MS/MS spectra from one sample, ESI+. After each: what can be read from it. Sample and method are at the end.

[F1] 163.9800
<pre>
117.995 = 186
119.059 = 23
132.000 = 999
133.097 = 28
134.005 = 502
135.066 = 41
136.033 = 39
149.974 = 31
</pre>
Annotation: Likely inorganic or metal-containing ion. This scan alone may not settle the call. Estimated probability 0.78. RT = 18.0 min

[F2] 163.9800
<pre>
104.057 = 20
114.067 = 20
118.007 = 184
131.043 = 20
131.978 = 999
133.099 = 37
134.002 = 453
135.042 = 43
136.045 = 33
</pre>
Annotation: Likely inorganic or metal-containing ion. This scan alone may not settle the call. Estimated probability 0.78. RT = 18.0 min

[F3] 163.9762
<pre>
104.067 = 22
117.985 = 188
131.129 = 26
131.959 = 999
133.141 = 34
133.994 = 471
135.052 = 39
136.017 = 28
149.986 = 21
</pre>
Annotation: Likely inorganic or metal-containing ion. Estimated probability 0.80. RT = 18.0 min

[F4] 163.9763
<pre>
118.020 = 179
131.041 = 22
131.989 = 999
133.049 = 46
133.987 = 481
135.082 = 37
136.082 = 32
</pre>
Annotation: Likely inorganic or metal-containing ion. This scan alone may not settle the call. Estimated probability 0.78. RT = 18.0 min

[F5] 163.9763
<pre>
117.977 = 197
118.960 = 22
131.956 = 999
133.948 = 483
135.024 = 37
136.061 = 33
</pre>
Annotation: Likely inorganic or metal-containing ion. This scan alone may not settle the call. Estimated probability 0.76. RT = 18.1 min

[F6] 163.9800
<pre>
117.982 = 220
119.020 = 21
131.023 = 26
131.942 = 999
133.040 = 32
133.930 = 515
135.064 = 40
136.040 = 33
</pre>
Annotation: Likely inorganic or metal-containing ion. This scan alone may not settle the call. Estimated probability 0.78. RT = 18.1 min

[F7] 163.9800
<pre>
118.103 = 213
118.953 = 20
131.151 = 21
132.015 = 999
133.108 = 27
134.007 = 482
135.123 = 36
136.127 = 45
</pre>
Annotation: Likely inorganic or metal-containing ion. This scan alone may not settle the call. Estimated probability 0.78. RT = 18.1 min

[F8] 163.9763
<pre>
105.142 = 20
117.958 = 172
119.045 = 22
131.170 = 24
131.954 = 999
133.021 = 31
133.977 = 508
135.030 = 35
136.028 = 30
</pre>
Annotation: Likely inorganic or metal-containing ion. This scan alone may not settle the call. Estimated probability 0.78. RT = 18.1 min

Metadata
Organism: Homo sapiens
MS platform: LTQ Orbitrap Velos (Thermo Scientific)
Run details: material: maternal plasma
Title: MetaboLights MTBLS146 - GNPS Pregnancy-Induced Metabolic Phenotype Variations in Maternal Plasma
